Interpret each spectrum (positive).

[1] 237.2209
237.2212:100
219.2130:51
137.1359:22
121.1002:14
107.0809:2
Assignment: Likely formula C16H28O ([M+H]+, ion C16H29O+). RT = 8.4 min

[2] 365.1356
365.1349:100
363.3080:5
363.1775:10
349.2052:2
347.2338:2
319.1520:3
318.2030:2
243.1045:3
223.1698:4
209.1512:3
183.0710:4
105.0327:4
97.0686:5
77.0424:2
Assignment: Tentative composition C20H22NaO5+. Another ion of the same compound would help confirm this. RT = 8.5 min

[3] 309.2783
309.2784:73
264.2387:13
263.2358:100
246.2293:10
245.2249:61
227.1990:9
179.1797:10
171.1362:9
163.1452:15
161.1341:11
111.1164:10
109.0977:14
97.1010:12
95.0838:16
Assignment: Likely formula C20H36O2 ([M+H]+, ion C20H37O2+). Class: Fatty Acyls. Confidence 0.83. RT = 8.5 min.
Peak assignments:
97.1010 C7H13+
111.1164 C8H15+
171.1362 C10H19O2+
179.1797 C13H23+
227.1990 C14H27O2+ loss of C6H10
245.2249 C18H29+ loss of C2H8O2
263.2358 C18H31O+ loss of C2H6O
309.2784 C20H37O2+ (precursor)

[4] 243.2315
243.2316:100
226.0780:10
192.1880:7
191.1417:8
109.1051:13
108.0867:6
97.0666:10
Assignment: Tentative composition C15H31O2+. Possibly formed in the source. RT = 8.5 min

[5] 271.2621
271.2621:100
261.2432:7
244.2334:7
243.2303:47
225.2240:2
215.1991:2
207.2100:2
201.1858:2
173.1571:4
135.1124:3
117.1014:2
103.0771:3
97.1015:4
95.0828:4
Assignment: Likely formula C17H34O2 ([M+H]+, ion C17H35O2+). Confidence 0.94. RT = 8.5 min.
Ranked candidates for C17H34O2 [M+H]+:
Ethyl pentadecanoate, CCCCCCCCCCCCCCC(=O)OCC (0.30)
other (0.70)
Peak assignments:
97.1015 C7H13+
201.1858 C12H25O2+ loss of C5H10
207.2100 C15H27+ loss of C2H8O2
215.1991 C13H27O2+ loss of C4H8
243.2303 C15H31O2+ loss of C2H4
271.2621 C17H35O2+ (precursor)

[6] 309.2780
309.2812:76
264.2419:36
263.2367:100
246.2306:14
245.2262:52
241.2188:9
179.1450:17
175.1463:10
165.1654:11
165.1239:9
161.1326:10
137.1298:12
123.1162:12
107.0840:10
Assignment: Precursor loses C2H6O to 263.2367. Tentative formulas, best first: C20H37O2+ (50% of fragment height). If right, neutral C20H36O2, [M+H]+. Assuming C20H37O2+: fragments: 263.2367 C18H31O+, 245.2262 C18H29+, 161.1326 C12H17+, 123.1162 C9H15+, 107.0840 C8H11+. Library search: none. RT = 8.5 min

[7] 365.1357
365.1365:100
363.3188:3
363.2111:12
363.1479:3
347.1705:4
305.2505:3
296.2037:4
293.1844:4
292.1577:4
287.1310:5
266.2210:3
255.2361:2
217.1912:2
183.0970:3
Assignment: Tentative composition C20H22NaO5+. Another ion of the same compound would help confirm this. RT = 8.5 min

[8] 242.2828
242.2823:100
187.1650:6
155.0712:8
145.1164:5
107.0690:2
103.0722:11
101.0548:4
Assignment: Tentative composition C16H36N+. RT = 8.5 min

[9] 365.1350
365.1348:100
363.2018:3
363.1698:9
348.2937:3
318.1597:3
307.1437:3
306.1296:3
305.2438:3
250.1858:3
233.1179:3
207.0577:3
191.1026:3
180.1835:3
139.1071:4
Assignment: Tentative composition C20H22NaO5+. Another ion of the same compound would help confirm this. RT = 8.5 min

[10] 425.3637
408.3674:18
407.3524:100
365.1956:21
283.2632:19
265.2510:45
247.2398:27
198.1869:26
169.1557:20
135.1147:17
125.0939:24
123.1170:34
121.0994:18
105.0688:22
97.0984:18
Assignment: Likely formula C26H48O4 ([M+H]+, ion C26H49O4+). RT = 8.5 min

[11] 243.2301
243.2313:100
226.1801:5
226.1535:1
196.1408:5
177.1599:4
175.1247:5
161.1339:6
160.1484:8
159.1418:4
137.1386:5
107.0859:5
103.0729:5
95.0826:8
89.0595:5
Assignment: Tentative composition C15H31O2+. This scan alone may not settle the call. RT = 8.5 min

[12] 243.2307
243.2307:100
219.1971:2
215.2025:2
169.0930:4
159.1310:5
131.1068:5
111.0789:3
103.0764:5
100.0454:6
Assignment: Tentative composition C15H31O2+. Possibly formed in the source. RT = 8.6 min

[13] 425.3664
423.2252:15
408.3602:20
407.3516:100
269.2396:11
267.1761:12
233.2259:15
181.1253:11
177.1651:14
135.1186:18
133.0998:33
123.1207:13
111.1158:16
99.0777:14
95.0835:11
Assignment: Small ions: 111.1158 C8H15+. Formula: undetermined. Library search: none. RT = 8.6 min

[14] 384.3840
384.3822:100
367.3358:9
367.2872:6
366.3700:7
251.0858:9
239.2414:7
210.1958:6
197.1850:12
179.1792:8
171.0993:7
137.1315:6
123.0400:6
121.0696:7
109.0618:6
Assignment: Tentative composition C24H50NO2+. RT = 8.6 min

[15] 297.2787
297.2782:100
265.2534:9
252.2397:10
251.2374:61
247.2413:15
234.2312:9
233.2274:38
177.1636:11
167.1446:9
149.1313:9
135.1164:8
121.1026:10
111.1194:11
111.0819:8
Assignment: Likely formula C19H36O2 ([M+H]+, ion C19H37O2+). Class: Fatty Acyls. Confidence 0.74. RT = 8.6 min.
Peak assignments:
135.1164 C10H15+
149.1313 C11H17+
233.2274 C17H29+ loss of C2H8O2
247.2413 C18H31+ loss of CH6O2
251.2374 C17H31O+ loss of C2H6O
265.2534 C18H33O+ loss of CH4O
297.2782 C19H37O2+ (precursor)

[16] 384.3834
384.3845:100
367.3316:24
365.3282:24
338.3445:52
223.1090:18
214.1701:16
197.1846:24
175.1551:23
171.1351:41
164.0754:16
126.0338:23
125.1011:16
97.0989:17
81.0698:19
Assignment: Tentative composition C24H50NO2+. RT = 8.6 min

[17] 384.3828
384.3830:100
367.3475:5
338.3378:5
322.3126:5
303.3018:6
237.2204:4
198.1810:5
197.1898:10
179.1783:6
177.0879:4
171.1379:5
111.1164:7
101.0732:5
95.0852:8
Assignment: Ion formula C24H50NO2+; adduct and structure open. RT = 8.7 min

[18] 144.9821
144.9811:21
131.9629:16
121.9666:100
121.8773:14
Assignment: Tentative composition C5H2N2NaS+. This scan alone may not settle the call. Much of the strong signal is not assigned to this ion. RT = 8.7 min

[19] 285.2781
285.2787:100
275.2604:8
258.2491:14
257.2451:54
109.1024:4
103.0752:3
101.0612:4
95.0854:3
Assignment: Tentatively ethyl hexadecanoate, CCCCCCCCCCCCCCCC(=O)OCC or a related isomer (C18H36O2, [M+H]+). Class: Fatty Acyls. Confidence 0.70. RT = 8.7 min.
Ranked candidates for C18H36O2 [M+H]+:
ethyl hexadecanoate, CCCCCCCCCCCCCCCC(=O)OCC (0.70)
other (0.30)
Peak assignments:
95.0854 C7H11+
103.0752 C5H11O2+
257.2451 C16H33O2+ loss of C2H4
285.2787 C18H37O2+ (precursor)

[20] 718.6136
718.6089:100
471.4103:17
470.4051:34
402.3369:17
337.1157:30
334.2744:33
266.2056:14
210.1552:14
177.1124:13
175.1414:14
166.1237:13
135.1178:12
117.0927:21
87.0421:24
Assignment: Small ions: 135.1178 C10H15+. Formula: undetermined. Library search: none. RT = 8.7 min

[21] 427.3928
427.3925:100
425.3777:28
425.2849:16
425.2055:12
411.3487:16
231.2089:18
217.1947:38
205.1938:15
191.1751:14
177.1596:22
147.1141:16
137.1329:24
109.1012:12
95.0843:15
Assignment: Ion formula C30H51O+; adduct and structure open. RT = 8.7 min

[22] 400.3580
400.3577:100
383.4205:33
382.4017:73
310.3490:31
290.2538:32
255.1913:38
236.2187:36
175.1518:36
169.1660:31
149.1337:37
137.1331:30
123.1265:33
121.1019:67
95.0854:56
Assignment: Tentative composition C27H46NO+. This scan alone may not settle the call. RT = 8.8 min

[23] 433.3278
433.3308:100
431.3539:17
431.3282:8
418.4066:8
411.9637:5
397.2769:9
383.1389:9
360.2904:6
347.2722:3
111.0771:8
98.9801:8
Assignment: Tentative composition C27H45O4+. This scan alone may not settle the call. RT = 8.8 min

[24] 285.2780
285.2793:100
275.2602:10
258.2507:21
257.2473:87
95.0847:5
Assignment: Likely ethyl hexadecanoate, CCCCCCCCCCCCCCCC(=O)OCC or a close isomer (C18H36O2, [M+H]+). Confidence 0.70. RT = 8.8 min.
Ranked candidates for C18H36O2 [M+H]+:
ethyl hexadecanoate, CCCCCCCCCCCCCCCC(=O)OCC (0.70)
other (0.30)
Peak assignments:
95.0847 C7H11+
257.2473 C16H33O2+ loss of C2H4
285.2793 C18H37O2+ (precursor)

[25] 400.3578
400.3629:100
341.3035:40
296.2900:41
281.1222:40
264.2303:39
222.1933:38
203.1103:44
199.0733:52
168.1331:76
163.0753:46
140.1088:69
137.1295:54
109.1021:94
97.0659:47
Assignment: Tentative composition C27H46NO+. This scan alone may not settle the call. Much of the strong signal is not assigned to this ion. RT = 8.8 min

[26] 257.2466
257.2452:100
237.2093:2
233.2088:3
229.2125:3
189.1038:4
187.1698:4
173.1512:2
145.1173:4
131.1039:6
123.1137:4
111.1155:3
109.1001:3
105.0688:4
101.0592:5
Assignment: Tentative composition C16H33O2+. RT = 8.8 min

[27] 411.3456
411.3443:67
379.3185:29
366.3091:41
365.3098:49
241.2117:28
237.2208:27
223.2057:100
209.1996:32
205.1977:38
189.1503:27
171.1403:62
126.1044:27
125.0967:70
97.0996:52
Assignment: Tentative composition C25H47O4+. RT = 8.8 min

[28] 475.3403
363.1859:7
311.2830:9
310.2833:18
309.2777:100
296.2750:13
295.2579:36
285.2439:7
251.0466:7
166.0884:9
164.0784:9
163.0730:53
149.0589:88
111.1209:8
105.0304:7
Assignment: Tentative composition C29H47O5+. This scan alone may not settle the call. Confidence 0.89. RT = 8.8 min.
Ranked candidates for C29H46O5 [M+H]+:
2-[2-[(Z)-octadec-9-enoyl]oxyethoxy]ethyl benzoate, CCCCCCCCC=CCCCCCCCC(=O)OCCOCCOC(=O)c1ccccc1 (0.11)
other (0.89)
Peak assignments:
149.0589 C9H9O2+
285.2439 C17H33O3+
309.2777 C20H37O2+

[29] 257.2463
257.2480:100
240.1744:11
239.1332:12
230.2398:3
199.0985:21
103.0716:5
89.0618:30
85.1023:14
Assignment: Ion formula C16H33O2+; adduct and structure open. RT = 8.8 min

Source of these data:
Species: Homo sapiens
Mass spectrometer: maXis
Preparation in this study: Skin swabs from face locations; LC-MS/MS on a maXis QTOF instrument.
Run details: material: facial skin swab; treatment: Colgate facial cleanser; time: day 1, 8 hours after first use
Project: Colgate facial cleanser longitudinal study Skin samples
